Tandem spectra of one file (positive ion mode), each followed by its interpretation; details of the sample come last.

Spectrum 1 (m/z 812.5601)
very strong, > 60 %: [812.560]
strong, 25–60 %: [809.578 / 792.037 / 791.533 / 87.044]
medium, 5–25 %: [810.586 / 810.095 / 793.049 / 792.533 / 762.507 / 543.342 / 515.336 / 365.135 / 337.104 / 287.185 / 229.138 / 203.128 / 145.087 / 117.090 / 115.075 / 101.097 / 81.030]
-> Small ions: 115.075 C6H11O2+, 87.044 C4H7O2+. RT 543 s.

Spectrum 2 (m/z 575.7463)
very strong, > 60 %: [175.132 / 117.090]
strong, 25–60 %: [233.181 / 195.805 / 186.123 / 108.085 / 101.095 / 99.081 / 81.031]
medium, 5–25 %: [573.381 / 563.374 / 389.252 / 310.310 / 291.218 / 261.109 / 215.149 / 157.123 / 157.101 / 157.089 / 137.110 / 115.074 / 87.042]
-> Small ions: 157.123 C9H17O2+, 157.101 C12H13+. RT 548 s.

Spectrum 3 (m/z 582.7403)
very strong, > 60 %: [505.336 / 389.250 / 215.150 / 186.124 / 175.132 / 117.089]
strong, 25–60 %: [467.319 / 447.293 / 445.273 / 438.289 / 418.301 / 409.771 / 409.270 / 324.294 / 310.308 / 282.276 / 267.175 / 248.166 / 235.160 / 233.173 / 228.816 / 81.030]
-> Not annotated. RT 549 s.

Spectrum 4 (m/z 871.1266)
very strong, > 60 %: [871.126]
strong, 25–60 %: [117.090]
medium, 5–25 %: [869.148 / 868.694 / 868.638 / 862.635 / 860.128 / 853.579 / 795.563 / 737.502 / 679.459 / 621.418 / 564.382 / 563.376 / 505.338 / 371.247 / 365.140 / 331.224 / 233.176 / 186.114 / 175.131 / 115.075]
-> Small ions: 115.075 C6H11O2+. RT 545 s.

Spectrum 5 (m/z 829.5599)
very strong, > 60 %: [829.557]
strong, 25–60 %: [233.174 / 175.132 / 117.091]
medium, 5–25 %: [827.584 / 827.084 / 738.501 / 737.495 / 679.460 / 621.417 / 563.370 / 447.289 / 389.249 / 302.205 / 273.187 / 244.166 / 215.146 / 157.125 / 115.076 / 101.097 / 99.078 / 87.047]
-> Small ions: 117.091 C6H13O2+, 115.076 C6H11O2+. RT 543 s.

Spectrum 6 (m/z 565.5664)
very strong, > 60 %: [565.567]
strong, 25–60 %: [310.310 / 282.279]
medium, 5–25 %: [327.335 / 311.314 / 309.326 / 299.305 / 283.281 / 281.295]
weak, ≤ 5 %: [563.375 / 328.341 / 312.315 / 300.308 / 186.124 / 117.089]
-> [M+H]+ of C36H72N2O2; probably N-[2-(hexadecanoylamino)ethyl]octadecanamide, CCCCCCCCCCCCCCCCCC(=O)NCCNC(=O)CCCCCCCCCCCCCCC or a near isomer. Likely class: Fatty Acyls. Estimated probability 0.73. RT 542 s.
Annotated peaks: 281.295 C18H37N2+; 282.279 C18H36NO+; 299.305 C18H39N2O+; 309.326 C20H41N2+; 310.310 C20H40NO+; 327.335 C20H43N2O+; 565.567 precursor
Candidates for C36H72N2O2 [M+H]+, with the chance of each: N-[2-(hexadecanoylamino)ethyl]octadecanamide, CCCCCCCCCCCCCCCCCC(=O)NCCNC(=O)CCCCCCCCCCCCCCC (0.73); none of these (0.27)

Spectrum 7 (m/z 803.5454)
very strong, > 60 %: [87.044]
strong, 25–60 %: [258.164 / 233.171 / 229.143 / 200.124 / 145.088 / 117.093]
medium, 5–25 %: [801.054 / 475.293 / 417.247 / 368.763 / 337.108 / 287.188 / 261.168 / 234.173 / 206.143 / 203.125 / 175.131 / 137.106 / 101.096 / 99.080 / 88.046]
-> Best ion formula, uncertain: C48H76NaO8+. This scan alone may not settle the call. Much of the strong signal is not assigned to this ion. RT 544 s.

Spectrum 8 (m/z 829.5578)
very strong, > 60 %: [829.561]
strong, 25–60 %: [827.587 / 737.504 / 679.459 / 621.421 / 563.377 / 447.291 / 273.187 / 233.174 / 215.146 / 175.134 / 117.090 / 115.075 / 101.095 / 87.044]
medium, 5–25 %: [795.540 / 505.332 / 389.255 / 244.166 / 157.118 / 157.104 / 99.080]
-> Small ions: 115.075 C6H11O2+, 87.044 C4H7O2+. RT 541 s.

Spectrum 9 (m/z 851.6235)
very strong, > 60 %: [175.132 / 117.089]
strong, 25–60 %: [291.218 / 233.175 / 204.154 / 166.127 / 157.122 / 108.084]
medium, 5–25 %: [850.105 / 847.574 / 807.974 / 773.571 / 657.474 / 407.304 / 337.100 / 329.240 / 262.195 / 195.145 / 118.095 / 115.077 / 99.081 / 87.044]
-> Small ions: 157.122 C9H17O2+, 99.081 C6H11O+, 87.044 C4H7O2+. RT 546 s.

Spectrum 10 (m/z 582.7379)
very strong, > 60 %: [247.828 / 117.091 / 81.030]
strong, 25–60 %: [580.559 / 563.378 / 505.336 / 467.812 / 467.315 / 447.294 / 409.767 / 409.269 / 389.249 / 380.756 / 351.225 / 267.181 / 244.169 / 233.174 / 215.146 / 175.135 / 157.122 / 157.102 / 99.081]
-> Small ions: 117.091 C6H13O2+, 99.081 C6H11O+. RT 551 s.

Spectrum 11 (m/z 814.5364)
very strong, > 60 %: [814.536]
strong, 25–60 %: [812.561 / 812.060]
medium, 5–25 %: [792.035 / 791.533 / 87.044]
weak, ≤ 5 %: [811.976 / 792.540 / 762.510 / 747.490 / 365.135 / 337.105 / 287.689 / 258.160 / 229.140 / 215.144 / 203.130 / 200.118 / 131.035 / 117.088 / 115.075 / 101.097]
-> Small ions: 115.075 C6H11O2+, 87.044 C4H7O2+. RT 542 s.

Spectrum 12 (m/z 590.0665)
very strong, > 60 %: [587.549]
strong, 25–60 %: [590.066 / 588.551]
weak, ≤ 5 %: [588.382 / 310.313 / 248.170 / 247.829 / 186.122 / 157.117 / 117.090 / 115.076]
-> Likely inorganic or metal-containing ion. This scan alone may not settle the call. Estimated probability 0.78. RT 546 s.

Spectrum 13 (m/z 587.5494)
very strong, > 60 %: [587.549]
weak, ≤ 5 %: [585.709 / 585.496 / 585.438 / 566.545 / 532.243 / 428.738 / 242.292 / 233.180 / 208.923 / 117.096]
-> Best ion formula, uncertain: C36H72N2NaO2+. This ion alone may not settle the call. RT 541 s.

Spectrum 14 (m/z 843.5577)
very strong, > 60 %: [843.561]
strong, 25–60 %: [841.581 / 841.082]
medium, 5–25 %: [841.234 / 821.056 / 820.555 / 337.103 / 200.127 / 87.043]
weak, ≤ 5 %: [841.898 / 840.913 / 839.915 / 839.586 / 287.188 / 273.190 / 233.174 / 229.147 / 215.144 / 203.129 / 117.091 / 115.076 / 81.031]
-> Small ions: 117.091 C6H13O2+, 115.076 C6H11O2+, 87.043 C4H7O2+. RT 550 s.

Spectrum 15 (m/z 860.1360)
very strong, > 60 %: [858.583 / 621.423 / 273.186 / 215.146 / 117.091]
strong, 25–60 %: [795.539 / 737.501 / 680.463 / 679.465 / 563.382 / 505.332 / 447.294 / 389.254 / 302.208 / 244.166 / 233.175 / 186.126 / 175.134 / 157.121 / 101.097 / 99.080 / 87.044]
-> Small ions: 117.091 C6H13O2+, 99.080 C6H11O+, 87.044 C4H7O2+. RT 551 s.

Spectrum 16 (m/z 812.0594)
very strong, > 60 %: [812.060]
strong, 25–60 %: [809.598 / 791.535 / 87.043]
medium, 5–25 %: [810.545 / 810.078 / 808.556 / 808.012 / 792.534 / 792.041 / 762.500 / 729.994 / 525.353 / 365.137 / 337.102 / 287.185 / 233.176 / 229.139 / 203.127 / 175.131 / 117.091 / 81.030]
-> Small ions: 117.091 C6H13O2+, 87.043 C4H7O2+. RT 541 s.

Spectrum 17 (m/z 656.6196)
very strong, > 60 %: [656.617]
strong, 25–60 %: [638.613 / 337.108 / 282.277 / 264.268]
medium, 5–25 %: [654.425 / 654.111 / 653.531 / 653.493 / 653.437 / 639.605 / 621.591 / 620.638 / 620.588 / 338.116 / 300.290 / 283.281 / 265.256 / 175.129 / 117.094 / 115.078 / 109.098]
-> Likely the lipid Cer 40:0;O4 (C40H81NO5, [M+H]+). RT 544 s.

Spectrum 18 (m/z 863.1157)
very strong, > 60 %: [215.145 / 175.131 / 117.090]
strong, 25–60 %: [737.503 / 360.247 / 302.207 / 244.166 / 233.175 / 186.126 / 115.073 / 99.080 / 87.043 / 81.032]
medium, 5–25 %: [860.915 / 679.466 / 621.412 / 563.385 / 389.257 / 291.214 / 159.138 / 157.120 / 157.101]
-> Small ions: 159.138 C9H19O2+, 157.101 C12H13+. RT 545 s.

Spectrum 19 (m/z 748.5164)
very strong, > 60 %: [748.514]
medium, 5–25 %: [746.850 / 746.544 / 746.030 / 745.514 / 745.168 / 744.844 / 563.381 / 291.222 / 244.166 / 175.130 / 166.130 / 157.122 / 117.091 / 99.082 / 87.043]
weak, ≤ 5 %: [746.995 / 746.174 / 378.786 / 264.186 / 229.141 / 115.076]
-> Small ions: 157.122 C9H17O2+, 117.091 C6H13O2+, 87.043 C4H7O2+. RT 545 s.

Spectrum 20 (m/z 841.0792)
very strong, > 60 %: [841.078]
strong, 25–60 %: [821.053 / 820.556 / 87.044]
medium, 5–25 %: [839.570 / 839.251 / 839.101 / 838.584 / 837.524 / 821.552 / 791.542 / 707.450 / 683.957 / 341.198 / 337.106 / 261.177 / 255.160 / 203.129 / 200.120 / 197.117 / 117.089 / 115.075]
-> Small ions: 115.075 C6H11O2+, 87.044 C4H7O2+. RT 551 s.

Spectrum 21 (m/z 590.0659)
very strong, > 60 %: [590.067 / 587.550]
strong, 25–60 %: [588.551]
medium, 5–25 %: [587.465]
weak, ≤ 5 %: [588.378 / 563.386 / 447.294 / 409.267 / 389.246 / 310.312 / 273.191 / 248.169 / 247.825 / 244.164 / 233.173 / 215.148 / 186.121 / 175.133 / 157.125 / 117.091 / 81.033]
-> Likely inorganic or metal-containing ion. Estimated probability 0.80. RT 547 s.

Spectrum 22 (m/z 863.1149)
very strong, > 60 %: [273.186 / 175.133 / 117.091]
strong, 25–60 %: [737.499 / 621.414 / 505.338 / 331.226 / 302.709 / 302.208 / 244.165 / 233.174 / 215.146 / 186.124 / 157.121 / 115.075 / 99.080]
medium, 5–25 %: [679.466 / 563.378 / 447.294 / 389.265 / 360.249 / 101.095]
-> Small ions: 117.091 C6H13O2+, 115.075 C6H11O2+. RT 547 s.

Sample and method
Organism: Homo sapiens
Acquired on: maXis
Material: feces
Data set: Danone fermentation study
